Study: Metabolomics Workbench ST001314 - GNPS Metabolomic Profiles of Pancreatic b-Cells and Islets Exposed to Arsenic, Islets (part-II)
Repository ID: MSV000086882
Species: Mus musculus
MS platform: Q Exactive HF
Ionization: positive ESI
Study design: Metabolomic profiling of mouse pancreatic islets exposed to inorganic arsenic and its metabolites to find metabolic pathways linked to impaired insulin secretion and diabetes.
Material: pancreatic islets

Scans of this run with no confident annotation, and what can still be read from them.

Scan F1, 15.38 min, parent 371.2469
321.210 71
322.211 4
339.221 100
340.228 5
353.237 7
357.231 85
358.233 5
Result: Formula candidates: C18H35N4O2S+, score 0.44. Neutral losses: CH4O to 339.221.

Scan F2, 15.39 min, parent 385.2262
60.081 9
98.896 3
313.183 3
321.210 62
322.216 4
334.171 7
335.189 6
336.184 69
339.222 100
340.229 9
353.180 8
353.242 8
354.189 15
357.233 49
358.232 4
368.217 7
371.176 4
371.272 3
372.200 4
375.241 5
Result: Neutral losses: CH2O2 to 339.222, CH2O2 + H2O to 321.210.

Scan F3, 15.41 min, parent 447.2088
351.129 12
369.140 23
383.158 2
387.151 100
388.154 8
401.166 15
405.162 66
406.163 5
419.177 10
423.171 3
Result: Neutral losses: C3H6 to 405.162, C2H6O to 401.166.
